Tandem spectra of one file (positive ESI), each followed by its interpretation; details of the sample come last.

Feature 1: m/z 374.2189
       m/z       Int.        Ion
   85.0286         62  C4H5O2+
  127.0387         16
  131.0856         61  C10H11+
  135.0809         21
  145.0495         20
  149.0962         73 C10H13O+
  159.1170        463  C12H15+
  177.0920        160 C11H13O2+ (loss of C7H19NO5)
  177.1276        999 C12H17O+ (loss of C6H15NO6)
  195.1019         17
  266.1142         15
  330.2701         18
  339.1424         17
  346.0096         17
Interpretation: Tentative composition C18H32NO7+. Confidence 0.66. Retention time: 2.4 min.

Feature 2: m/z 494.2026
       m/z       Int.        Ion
   85.0286         47  C4H5O2+
  107.0491         80   C7H7O+
  115.0544         13
  127.0390         15
  131.0855        119  C10H11+
  141.0699         12
  144.0568         27
  145.0648        150  C10H9O+
  157.0648         77  C11H9O+
  159.0806        440 C11H11O+
  165.1272         14
  173.0600         30
  175.0392         13
  175.0760         11
  183.1379         10
  185.0597        104 C12H9O2+
  203.0703        999 C12H11O3+
  211.1319         13
  221.0813         69 C12H13O4+
  251.1076         43 C17H15O2+
  279.1018         15
  297.1115         36
Interpretation: Tentative composition C24H32NO10+. This ion alone may not settle the call. Confidence 0.77. Retention time: 2.4 min.

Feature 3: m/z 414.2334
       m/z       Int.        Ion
   81.0338         31
   85.0286        999  C4H5O2+
   91.0391         63  C3H7O3+
   97.0285        592  C5H5O2+
   99.0442         55  C5H7O2+
  109.0284         73  C6H5O2+
  115.0391        295  C5H7O3+
  121.0284        419  C7H5O2+
  127.0389        410  C6H7O3+
  133.0495        345  C5H9O4+
  145.0497        739  C6H9O4+
  150.0769         20
  163.0606        138 C6H11O5+
  223.0606         60 C11H11O5+ (loss of C6H25NO5)
  233.0803         65
  234.0847        143
  241.0706         59
  252.0926         27
  252.1234         22
  259.0814         34
  265.1643         20
  295.1031         21
Interpretation: [M+NH4]+ of C17H32O10; a weak lead is hexyl 6-O-pentopyranosylhexopyranoside, CCCCCCOC1OC(COC2OCC(O)C(O)C2O)C(O)C(O)C1O or something close to it. Class: Fatty Acyls. Confidence 0.53. Retention time: 2.4 min.
Structure candidates for C17H32O10 [M+NH4]+, most likely first: 0.42 hexyl 6-O-pentopyranosylhexopyranoside, CCCCCCOC1OC(COC2OCC(O)C(O)C2O)C(O)C(O)C1O | 0.09 1-Hexanol arabinosylglucoside, CCCCCCOC1OC(COC2OC(CO)C(O)C2O)C(O)C(O)C1O | 0.49 something else

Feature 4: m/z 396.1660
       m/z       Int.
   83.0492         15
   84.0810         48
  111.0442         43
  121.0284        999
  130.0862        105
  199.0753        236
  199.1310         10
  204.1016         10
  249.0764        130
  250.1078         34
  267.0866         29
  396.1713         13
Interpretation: Ranked ion formulas (unconfirmed): C19H26NO8+ 0.75. If C19H26NO8+: fragments: 249.0764 C13H13O5+, 199.0753 C13H11O2+, 121.0284 C7H5O2+, 111.0442 C6H7O2+. Retention time: 2.4 min.

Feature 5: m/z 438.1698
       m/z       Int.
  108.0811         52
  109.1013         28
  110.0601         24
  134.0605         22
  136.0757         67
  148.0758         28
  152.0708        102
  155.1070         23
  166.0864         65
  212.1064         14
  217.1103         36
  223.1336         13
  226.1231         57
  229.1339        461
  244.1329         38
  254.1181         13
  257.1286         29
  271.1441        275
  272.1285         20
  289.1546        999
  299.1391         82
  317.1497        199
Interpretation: Ranked ion formulas (unconfirmed): C20H28N3O6S+ 0.21. By mass alone: 108.0811 C7H10N+. Retention time: 2.4 min.

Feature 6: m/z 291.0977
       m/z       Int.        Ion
  118.0651         33
  130.0652        813 C9H8N+ (loss of C5H7NO5)
  132.0808        135 C9H10N+ (loss of C5H5NO5)
  146.0601        140 C9H8NO+ (loss of C5H7NO4)
  156.0810         30
  159.0919        923 C10H11N2+ (loss of C4H4O5)
  160.0758         40
  170.0602        279 C11H8NO+ (loss of C3H7NO4)
  183.0921         53 C12H11N2+ (loss of C2H4O5)
  184.0757        281 C12H10NO+ (loss of C2H5NO4)
  185.0711        423 C11H9N2O+ (loss of C3H6O4)
  187.0865         66 C11H11N2O+ (loss of C3H4O4)
  188.0707        537 C11H10NO2+ (loss of C3H5NO3)
  199.0869         32
  200.0704        121 C12H10NO2+ (loss of C2H5NO3)
  201.1022        233 C12H13N2O+ (loss of C2H2O4)
  227.0818        783 C13H11N2O2+ (loss of CH2O2 + H2O)
  229.0974         38
  231.0785         47
  245.0922        999 C13H13N2O3+ (loss of CH2O2)
  255.0768         56 C14H11N2O3+ (loss of 2 H2O)
  273.0874         98 C14H13N2O4+ (loss of H2O)
Interpretation: [M+H]+ of C14H14N2O5; best candidate, uncertain: Malonyltryptophan, O=C(O)CC(=O)NC(Cc1c[nH]c2ccccc12)C(=O)O. Class: Carboxylic acids and derivatives. Confidence 0.68. Retention time: 2.4 min.
Structure candidates for C14H14N2O5 [M+H]+, most likely first: 0.68 Malonyltryptophan, O=C(O)CC(=O)NC(Cc1c[nH]c2ccccc12)C(=O)O | 0.32 something else

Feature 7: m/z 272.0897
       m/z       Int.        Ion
   81.0707         36 C6H9+ (loss of C7H6NNaO4)
   84.0811         69 C5H10N+ (loss of C8H5NaO4)
   96.8756         29
  106.0628        242 C5H9NNa+ (loss of C8H6O4)
  136.0619         61
  161.0213        260 C7H6NaO3+ (loss of C6H9NO)
  162.0415         33
  174.1008         33
  208.1318         43
  257.2386         33
  272.0890        999 C13H15NNaO4+ precursor
Interpretation: C13H15NNaO4+; most likely C13H15NO4 as [M+Na]+. No structure assigned. Confidence 0.75. Retention time: 2.5 min.
Structure candidates for C13H15NO4 [M+Na]+, most likely first: 0.17 1-(3-hydroxybenzoyl)piperidine-2-carboxylic acid, O=C(O)C1CCCCN1C(=O)c1cccc(O)c1 | 0.83 something else

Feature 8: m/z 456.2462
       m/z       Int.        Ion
   81.0703         57    C6H9+
   83.0859         72   C6H11+
   85.0286        760  C4H5O2+
   97.0285        643  C5H5O2+
   99.0443         45  C5H7O2+
  109.0288         42  C6H5O2+
  109.1014        999   C8H13+
  115.0390        412  C5H7O3+
  127.0388        344  C6H7O3+
  127.1118        160  C8H15O+
  133.0497        371  C5H9O4+
  143.1429         48  C9H19O+
  145.0500        452  C6H9O4+
  145.1223        343 C8H17O2+
  163.0599         41 C6H11O5+
  223.0609         54 C11H11O5+
  231.1013         56 C14H15O3+
  259.0992         43
  259.1319        132
  277.1432         79 C16H21O4+ (loss of C3H17NO7)
  319.0767         42
  384.1988         42
Interpretation: Tentative composition C19H38NO11+. This ion alone may not settle the call. Confidence 0.70. Retention time: 2.6 min.

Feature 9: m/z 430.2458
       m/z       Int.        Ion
   81.0701         72    C6H9+
   84.0810         63 C5H10N+ tetrahydropyridinium (piperidine type)
   95.0855         11
   99.0441         79  C5H7O2+
  102.0915         73 C5H12NO+
  115.0392        118 C5H7O3+ (*C(=O)CCC(=O)OC)
  123.1169        233   C9H15+
  159.0655        307 C7H11O4+ (*CCOC(=O)CCC(=O)OC)
  176.0923         43 C7H14NO4+
  205.1223         11
  216.1234        999 C10H18NO4+
  233.1173         26
  242.1393         47 C12H20NO4+ (loss of C9H16O4)
  298.2015         10
  430.2445        333 C21H36NO8+ precursor
Interpretation: [M+H]+ of C21H35NO8, probably COC(=O)CCC(=O)OCCN1C(C)(C)CC(OC(=O)CCC(=O)OC)CC1(C)C. Class: Carboxylic acids and derivatives. Confidence 0.78. Retention time: 2.6 min.
Structure candidates for C21H35NO8 [M+H]+, most likely first: 0.78 COC(=O)CCC(=O)OCCN1C(C)(C)CC(OC(=O)CCC(=O)OC)CC1(C)C | 0.22 something else

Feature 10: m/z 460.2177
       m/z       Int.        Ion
   85.0286         39
   87.0079         17
   91.0544         13
  105.0184        111  C3H5O4+
  117.0701         34
  127.0391         45  C6H7O3+
  131.0858         73  C10H11+
  145.0500         18
  159.1171        622  C12H15+
  177.1277        999 C12H17O+
  217.1228         23
  231.0509         38
  235.1331         15
  245.1177         18
  249.0602         35
  263.1279         28
  281.1388         21
Interpretation: Tentative composition C19H35NNaO10+. This scan alone may not settle the call. Confidence 0.72. Retention time: 2.6 min.

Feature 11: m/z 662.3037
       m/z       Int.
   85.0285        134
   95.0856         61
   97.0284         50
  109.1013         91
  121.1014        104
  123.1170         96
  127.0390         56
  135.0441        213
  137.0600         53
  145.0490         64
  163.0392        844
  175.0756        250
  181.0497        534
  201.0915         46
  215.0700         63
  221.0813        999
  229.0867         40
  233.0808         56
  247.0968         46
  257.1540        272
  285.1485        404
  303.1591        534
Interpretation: Ranked ion formulas (unconfirmed): C30H48NO15+ 0.14. By mass alone: 123.1170 C9H15+, 121.1014 C9H13+, 109.1013 C8H13+, 95.0856 C7H11+, 85.0285 C4H5O2+. Retention time: 2.7 min.

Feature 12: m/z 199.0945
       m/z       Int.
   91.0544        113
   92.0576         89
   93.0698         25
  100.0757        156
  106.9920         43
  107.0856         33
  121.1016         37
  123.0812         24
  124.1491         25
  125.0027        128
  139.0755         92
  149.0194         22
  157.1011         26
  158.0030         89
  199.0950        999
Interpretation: By mass alone: 93.0698 C7H9+. Retention time: 2.7 min.

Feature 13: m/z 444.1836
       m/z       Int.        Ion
   85.0286         78  C4H5O2+
   87.0080         59  C3H3O3+
   97.0284         39
  103.0390         45  C4H7O3+
  105.0183        192  C3H5O4+
  109.0287         33
  127.0391        105  C6H7O3+
  133.0647         50   C9H9O+
  145.0498         43  C6H9O4+
  161.0963        999 C11H13O+
  201.1275         15
  203.1066         11
  205.0854         11
  219.1386         16
  229.1226         32
  231.0501         41 C9H11O7+
  247.0963         10
  247.1328         57 C15H19O3+ (loss of C5H11NO7)
  249.0610         33
  265.1432         61 C15H21O4+ (loss of C5H9NO6)
Interpretation: C20H30NO10+; most likely C20H26O10 as [M+NH4]+. No structure assigned. This scan alone may not settle the call. Confidence 0.78. Retention time: 2.7 min.

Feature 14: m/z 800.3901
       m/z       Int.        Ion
   95.0855         62   C7H11+
   97.0649         80   C6H9O+
  111.0805        514  C7H11O+
  122.0270        101 C3H8NO2S+
  123.0805        125  C8H11O+
  135.0804         76  C9H11O+
  137.0960         85  C9H13O+
  139.0754        180 C8H11O2+
  159.1169         60  C12H15+
  165.0911        137 C10H13O2+
  183.1171         88  C14H15+
  187.1118         71 C13H15O+
  189.1276         71 C13H17O+
  315.1959         66 C20H27O3+
  323.2007         75 C22H27O2+
  341.2115         81 C22H29O3+
  369.2062        201 C23H29O4+
  387.2168        177
  481.2951        390
  499.3055        999
  602.3143         63
  638.3363        145 C33H52NO9S+ (loss of C6H10O5)
Interpretation: C39H62NO14S+; most likely C39H61NO14S as [M+H]+. No structure assigned. Class: Steroids and steroid derivatives. Confidence 0.76. Retention time: 2.7 min.
Structure candidates for C39H61NO14S [M+H]+, most likely first: 0.14 CC1(C)C(=O)C(OC2OC(CO)C(O)C(O)C2O)CC2C1=CCC1C2(C)C(=O)CC2(C)C(C(C)(O)C(=O)CC(SCC(N)C(=O)O)C(C)(C)O)C(O)CC12C (in silico) | 0.86 something else

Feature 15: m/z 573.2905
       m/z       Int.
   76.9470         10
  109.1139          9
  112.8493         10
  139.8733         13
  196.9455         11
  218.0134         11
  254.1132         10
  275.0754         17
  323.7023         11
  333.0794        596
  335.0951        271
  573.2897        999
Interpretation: C26H46NaO12+; most likely C26H46O12 as [M+Na]+. No structure assigned. This scan alone may not settle the call. Confidence 0.71. Retention time: 2.7 min.

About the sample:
Sample origin: Cucumis melo
Acquired on: Q Exactive
Study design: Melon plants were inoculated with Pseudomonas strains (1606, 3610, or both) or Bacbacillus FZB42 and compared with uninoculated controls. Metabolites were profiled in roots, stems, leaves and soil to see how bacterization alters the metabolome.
Material: root
Treatment: Pseudomonas 1606
Project: bacterized plants
Tags: Bacterized plants
